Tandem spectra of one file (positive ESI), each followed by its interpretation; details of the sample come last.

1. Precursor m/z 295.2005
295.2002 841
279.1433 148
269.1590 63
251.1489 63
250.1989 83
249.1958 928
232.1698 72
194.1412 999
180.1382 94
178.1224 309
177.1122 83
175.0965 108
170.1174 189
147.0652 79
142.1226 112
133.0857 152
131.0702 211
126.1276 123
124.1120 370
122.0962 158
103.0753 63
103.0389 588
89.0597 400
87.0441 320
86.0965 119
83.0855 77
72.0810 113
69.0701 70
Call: Best ion formula, uncertain: C16H27N2O3+. It comes off at 2.2 min.
Peak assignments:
- 295.2002 C16H27N2O3+ precursor
- 249.1958 C15H25N2O+ (CH2O2 lost)
- 232.1698 C15H22NO+ (CH5NO2 lost)
- 194.1412 C11H18N2O+•
- 180.1382 C11H18NO+
- 178.1224 C11H16NO+
- 170.1174 C9H16NO2+
- 142.1226 C8H16NO+
- 131.0702 C6H11O3+
- 126.1276 C8H16N+
- 124.1120 C8H14N+
- 122.0962 C8H12N+
- 103.0753 C5H11O2+
- 103.0389 C4H7O3+
- 87.0441 C4H7O2+
- 86.0965 C5H12N+
- 83.0855 C6H11+
- 72.0810 C4H10N+
- 69.0701 C5H9+

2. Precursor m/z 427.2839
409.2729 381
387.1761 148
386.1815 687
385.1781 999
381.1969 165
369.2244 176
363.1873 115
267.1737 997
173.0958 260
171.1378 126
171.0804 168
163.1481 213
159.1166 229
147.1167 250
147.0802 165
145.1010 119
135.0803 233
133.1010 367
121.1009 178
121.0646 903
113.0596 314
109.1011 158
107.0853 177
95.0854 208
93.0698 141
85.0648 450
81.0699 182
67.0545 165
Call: Likely formula C27H38O4 ([M+H]+, ion C27H39O4+). It comes off at 6.0 min.
Peak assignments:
- 409.2729 C27H37O3+ (H2O lost)
- 267.1737 C19H23O+
- 173.0958 C12H13O+
- 171.1378 C10H19O2+
- 171.0804 C12H11O+
- 163.1481 C12H19+
- 159.1166 C12H15+
- 147.1167 C11H15+
- 147.0802 C10H11O+
- 145.1010 C11H13+
- 135.0803 C9H11O+
- 121.1009 C9H13+
- 121.0646 C8H9O+
- 113.0596 C6H9O2+
- 109.1011 C8H13+
- 107.0853 C8H11+
- 95.0854 C7H11+
- 93.0698 C7H9+
- 85.0648 C5H9O+
- 81.0699 C6H9+
- 67.0545 C5H7+

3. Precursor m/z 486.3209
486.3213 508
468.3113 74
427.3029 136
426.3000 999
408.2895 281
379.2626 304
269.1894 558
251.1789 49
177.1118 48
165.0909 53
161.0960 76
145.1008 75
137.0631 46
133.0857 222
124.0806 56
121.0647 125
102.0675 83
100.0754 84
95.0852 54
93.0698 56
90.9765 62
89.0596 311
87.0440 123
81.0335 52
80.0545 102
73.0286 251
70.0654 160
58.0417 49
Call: Likely formula C29H43NO5 ([M+H]+, ion C29H44NO5+). It comes off at 4.7 min.
Peak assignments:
- 486.3213 C29H44NO5+ precursor
- 468.3113 C29H42NO4+ (H2O lost)
- 426.3000 C27H40NO3+ (C2H4O2 lost)
- 408.2895 C27H38NO2+ (C2H6O3 lost)
- 379.2626 C26H35O2+
- 269.1894 C19H25O+
- 251.1789 C19H23+
- 165.0909 C10H13O2+
- 161.0960 C11H13O+
- 145.1008 C11H13+
- 121.0647 C8H9O+
- 100.0754 C5H10NO+
- 95.0852 C7H11+
- 93.0698 C7H9+
- 87.0440 C4H7O2+
- 81.0335 C5H5O+
- 73.0286 C3H5O2+
- 70.0654 C4H8N+

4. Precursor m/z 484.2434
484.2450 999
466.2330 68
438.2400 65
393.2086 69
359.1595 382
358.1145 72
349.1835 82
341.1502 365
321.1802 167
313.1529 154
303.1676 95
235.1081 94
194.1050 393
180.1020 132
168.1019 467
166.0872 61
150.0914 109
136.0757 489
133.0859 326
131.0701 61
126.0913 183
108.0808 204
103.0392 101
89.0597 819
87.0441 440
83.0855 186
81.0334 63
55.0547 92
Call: Best ion formula, uncertain: C26H34N3O6+. It comes off at 3.3 min.
Peak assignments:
- 484.2450 C26H34N3O6+ precursor
- 466.2330 C26H32N3O5+ (H2O lost)
- 438.2400 C25H32N3O4+ (CH2O2 lost)
- 359.1595 C19H23N2O5+
- 341.1502 C19H21N2O4+
- 321.1802 C17H25N2O4+
- 313.1529 C15H23NO6+•
- 235.1081 C12H15N2O3+
- 194.1050 C10H14N2O2+•
- 180.1020 C10H14NO2+
- 168.1019 C9H14NO2+
- 150.0914 C9H12NO+
- 136.0757 C8H10NO+
- 131.0701 C6H11O3+
- 126.0913 C7H12NO+
- 108.0808 C7H10N+
- 103.0392 C4H7O3+
- 87.0441 C4H7O2+
- 83.0855 C6H11+
- 81.0334 C5H5O+
- 55.0547 C4H7+

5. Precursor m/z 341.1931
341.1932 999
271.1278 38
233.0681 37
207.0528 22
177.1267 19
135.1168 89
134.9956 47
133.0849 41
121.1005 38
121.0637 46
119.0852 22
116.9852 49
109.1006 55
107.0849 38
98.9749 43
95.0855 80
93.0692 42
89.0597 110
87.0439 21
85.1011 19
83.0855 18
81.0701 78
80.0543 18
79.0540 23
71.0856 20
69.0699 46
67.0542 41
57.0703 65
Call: Fragments with one fitting formula: 135.1168 C10H15+, 121.1005 C9H13+, 119.0852 C9H11+, 109.1006 C8H13+, 107.0849 C8H11+, 95.0855 C7H11+, 93.0692 C7H9+, 89.0597 C4H9O2+, 87.0439 C4H7O2+, 85.1011 C6H13+, 83.0855 C6H11+, 81.0701 C6H9+, 79.0540 C6H7+, 71.0856 C5H11+, 69.0699 C5H9+, 67.0542 C5H7+, 57.0703 C4H9+. Possible markers: 89.0597 (polyethylene glycol unit). It comes off at 6.1 min.

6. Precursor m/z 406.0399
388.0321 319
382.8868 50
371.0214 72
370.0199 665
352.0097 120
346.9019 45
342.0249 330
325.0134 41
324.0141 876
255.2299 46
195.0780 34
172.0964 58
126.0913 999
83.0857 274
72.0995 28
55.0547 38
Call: Precursor loses 2 H2O to 370.0199, CH2O2 + H2O to 342.0249. Fragments with one fitting formula: 126.0913 C7H12NO+, 83.0857 C6H11+. Tentative formulas, best first: C11H18KN3O9P+ (score 0.12, explains 81%). It comes off at 1.6 min.

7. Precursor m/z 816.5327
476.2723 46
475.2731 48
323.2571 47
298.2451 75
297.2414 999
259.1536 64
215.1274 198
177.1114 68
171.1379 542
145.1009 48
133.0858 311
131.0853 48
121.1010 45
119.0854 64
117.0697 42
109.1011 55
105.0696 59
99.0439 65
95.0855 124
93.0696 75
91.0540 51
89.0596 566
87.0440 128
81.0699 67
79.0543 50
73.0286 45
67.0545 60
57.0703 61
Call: Likely formula C39H74O16 ([M+NH4]+, ion C39H78NO16+). It comes off at 6.2 min.
Peak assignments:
- 475.2731 C20H43O12+
- 323.2571 C20H35O3+
- 297.2414 C18H33O3+
- 259.1536 C13H23O5+
- 215.1274 C11H19O4+
- 177.1114 C8H17O4+
- 171.1379 C10H19O2+
- 145.1009 C11H13+
- 131.0853 C10H11+
- 121.1010 C9H13+
- 119.0854 C9H11+
- 117.0697 C9H9+
- 109.1011 C8H13+
- 105.0696 C8H9+
- 99.0439 C5H7O2+
- 95.0855 C7H11+
- 93.0696 C7H9+
- 91.0540 C7H7+
- 89.0596 C4H9O2+
- 87.0440 C4H7O2+
- 81.0699 C6H9+
- 79.0543 C6H7+
- 73.0286 C3H5O2+
- 67.0545 C5H7+
- 57.0703 C4H9+

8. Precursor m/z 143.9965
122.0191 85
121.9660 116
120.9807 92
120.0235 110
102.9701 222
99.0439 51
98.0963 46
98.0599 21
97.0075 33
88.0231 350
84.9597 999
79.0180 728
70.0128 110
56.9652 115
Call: Fragments with one fitting formula: 79.0180 C5H3O+. It comes off at 4.5 min.

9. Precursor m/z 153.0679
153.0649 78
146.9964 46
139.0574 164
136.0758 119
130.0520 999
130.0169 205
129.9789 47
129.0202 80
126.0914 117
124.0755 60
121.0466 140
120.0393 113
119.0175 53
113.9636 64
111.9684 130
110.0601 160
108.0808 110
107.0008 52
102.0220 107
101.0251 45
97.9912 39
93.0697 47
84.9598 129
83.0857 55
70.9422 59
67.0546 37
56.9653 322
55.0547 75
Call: Fragments with one fitting formula: 55.0547 C4H7+. It comes off at 2.4 min.

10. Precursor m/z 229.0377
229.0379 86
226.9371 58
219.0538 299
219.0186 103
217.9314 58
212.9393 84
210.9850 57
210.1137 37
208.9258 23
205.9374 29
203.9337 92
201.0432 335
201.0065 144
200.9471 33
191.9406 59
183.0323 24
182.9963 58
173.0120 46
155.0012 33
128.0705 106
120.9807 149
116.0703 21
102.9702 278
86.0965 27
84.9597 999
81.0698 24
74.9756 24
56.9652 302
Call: Precursor loses CO to 201.0432, C2H4 to 201.0065. Fragments with one fitting formula: 128.0705 C6H10NO2+. It comes off at 1.3 min.

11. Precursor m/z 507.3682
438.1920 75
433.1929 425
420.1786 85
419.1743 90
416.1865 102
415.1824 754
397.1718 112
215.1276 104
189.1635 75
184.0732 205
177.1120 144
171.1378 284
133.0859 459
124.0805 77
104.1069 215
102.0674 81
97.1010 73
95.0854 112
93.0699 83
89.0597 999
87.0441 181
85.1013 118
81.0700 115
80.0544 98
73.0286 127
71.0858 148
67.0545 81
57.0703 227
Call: Best ion formula, uncertain: C30H51O6+. A better scan would help confirm this. It comes off at 6.1 min.
Ranked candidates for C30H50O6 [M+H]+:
- CCC=CC(C)C1OC(=O)C=CC=CCC(O)CC(O)C=CC(C)C(O)C(C)CCCCC(O)C1C 6%
- Levantilide B, CCC(=O)CCCC1OC(=O)C=CC=CCC(O)CC(O)C(C)C(O)C(C)CC(C)=CC(C)CC1C 5%
- something else 89%
Peak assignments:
- 215.1276 C11H19O4+
- 189.1635 C14H21+
- 184.0732 C9H12O4+•
- 171.1378 C10H19O2+
- 97.1010 C7H13+
- 95.0854 C7H11+
- 93.0699 C7H9+
- 87.0441 C4H7O2+
- 85.1013 C6H13+
- 81.0700 C6H9+
- 73.0286 C3H5O2+
- 71.0858 C5H11+
- 67.0545 C5H7+
- 57.0703 C4H9+

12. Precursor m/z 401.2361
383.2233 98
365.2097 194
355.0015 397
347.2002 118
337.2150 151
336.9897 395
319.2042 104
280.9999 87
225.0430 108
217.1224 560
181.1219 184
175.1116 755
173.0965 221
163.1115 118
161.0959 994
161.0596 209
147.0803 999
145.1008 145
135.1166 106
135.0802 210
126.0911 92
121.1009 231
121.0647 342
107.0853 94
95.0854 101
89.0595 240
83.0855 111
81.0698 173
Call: Fragments with one fitting formula: 163.1115 C11H15O+, 145.1008 C11H13+, 135.1166 C10H15+, 135.0802 C9H11O+, 126.0911 C7H12NO+, 121.1009 C9H13+, 121.0647 C8H9O+, 107.0853 C8H11+, 95.0854 C7H11+, 89.0595 C4H9O2+, 83.0855 C6H11+, 81.0698 C6H9+. Possible markers: 89.0595 (polyethylene glycol unit). Tentative formulas, best first: C17H37O10+ (score 0.35, explains 78%); C21H37O5S+ (score 0.12, explains 78%). It comes off at 4.1 min.

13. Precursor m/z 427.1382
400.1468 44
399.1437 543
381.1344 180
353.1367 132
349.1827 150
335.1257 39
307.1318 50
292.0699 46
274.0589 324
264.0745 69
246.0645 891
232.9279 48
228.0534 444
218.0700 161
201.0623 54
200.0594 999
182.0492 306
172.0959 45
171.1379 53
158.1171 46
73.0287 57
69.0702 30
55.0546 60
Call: Precursor loses CO to 399.1437, C2H2O3 to 353.1367. Fragments with one fitting formula: 171.1379 C10H19O2+, 73.0287 C3H5O2+, 55.0546 C4H7+. It comes off at 1.6 min.

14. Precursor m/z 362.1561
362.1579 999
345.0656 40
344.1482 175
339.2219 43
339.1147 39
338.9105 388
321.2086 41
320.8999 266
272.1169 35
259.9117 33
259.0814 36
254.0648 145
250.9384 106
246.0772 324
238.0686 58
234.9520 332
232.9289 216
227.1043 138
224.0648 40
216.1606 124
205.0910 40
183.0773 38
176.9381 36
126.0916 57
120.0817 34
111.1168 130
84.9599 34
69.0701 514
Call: Best ion formula, uncertain: C17H25NNaO6+. Another ion of the same compound would help confirm this. It comes off at 2.6 min.

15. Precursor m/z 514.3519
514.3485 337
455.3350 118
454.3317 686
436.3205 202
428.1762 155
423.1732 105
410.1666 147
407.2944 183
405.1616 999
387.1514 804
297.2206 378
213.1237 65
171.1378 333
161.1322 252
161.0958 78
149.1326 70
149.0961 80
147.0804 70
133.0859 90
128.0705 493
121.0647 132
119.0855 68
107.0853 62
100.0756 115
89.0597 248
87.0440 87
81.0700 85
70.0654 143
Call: Best ion formula, uncertain: C31H48NO5+. It comes off at 5.5 min.
Peak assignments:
- 514.3485 C31H48NO5+ precursor
- 454.3317 C29H44NO3+ (C2H4O2 lost)
- 436.3205 C29H42NO2+ (C2H6O3 lost)
- 407.2944 C28H39O2+
- 297.2206 C21H29O+
- 171.1378 C10H19O2+
- 161.1322 C12H17+
- 161.0958 C11H13O+
- 149.1326 C11H17+
- 149.0961 C10H13O+
- 147.0804 C10H11O+
- 128.0705 C6H10NO2+
- 121.0647 C8H9O+
- 119.0855 C9H11+
- 107.0853 C8H11+
- 100.0756 C5H10NO+
- 87.0440 C4H7O2+
- 81.0700 C6H9+
- 70.0654 C4H8N+

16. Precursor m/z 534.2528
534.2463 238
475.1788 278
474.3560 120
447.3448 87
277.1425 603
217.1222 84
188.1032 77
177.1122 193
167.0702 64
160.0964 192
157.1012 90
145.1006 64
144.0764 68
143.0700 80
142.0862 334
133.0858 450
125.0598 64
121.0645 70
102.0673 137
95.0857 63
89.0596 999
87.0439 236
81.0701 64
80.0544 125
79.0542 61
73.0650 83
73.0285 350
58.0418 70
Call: Best ion formula, uncertain: C24H40NO12+. It comes off at 4.8 min.
Ranked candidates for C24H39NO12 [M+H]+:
- C#CCOCCOCCOCCOCCOCCOCCOCCOCCC(=O)ON1C(=O)CCC1=O 46%
- something else 54%
Peak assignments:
- 475.1788 C21H31O12+ (C3H9N lost)
- 277.1425 C16H21O4+
- 217.1222 C14H17O2+
- 177.1122 C8H17O4+
- 167.0702 C9H11O3+
- 160.0964 C7H14NO3+
- 157.1012 C12H13+
- 145.1006 C11H13+
- 143.0700 C7H11O3+
- 142.0862 C7H12NO2+
- 125.0598 C7H9O2+
- 121.0645 C8H9O+
- 95.0857 C7H11+
- 89.0596 C4H9O2+
- 87.0439 C4H7O2+
- 81.0701 C6H9+
- 79.0542 C6H7+
- 73.0650 C4H9O+
- 73.0285 C3H5O2+

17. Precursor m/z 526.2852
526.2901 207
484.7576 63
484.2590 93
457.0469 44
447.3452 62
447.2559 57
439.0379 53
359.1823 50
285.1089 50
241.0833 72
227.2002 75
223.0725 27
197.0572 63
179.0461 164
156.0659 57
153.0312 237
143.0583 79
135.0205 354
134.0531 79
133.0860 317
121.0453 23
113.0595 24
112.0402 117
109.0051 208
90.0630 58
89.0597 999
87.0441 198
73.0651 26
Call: Fragments with one fitting formula: 156.0659 C7H10NO3+, 89.0597 C4H9O2+, 87.0441 C4H7O2+. Possible markers: 89.0597 (polyethylene glycol unit). It comes off at 3.2 min.

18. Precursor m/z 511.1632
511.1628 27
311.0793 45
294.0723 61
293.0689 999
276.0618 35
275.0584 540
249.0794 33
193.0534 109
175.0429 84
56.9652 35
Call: Tentative formulas, best first: C24H31O10S+ (score 0.21, explains 92%). It comes off at 3.8 min.

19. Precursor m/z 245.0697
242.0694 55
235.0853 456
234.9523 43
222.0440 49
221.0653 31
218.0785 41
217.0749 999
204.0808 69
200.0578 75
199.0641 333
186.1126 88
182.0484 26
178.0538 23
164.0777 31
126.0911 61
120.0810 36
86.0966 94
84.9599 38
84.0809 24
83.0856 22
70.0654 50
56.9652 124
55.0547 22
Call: Precursor loses CO to 217.0749, CH2O2 to 199.0641. Fragments with one fitting formula: 126.0911 C7H12NO+, 86.0966 C5H12N+, 70.0654 C4H8N+. It comes off at 2.5 min.

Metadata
Sample origin: Homo sapiens
Acquired on: Q Exactive
Study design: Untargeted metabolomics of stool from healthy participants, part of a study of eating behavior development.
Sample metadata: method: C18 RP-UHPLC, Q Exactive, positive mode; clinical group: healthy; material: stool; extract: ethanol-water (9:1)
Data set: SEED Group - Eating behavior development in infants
Tags: Metabolomics
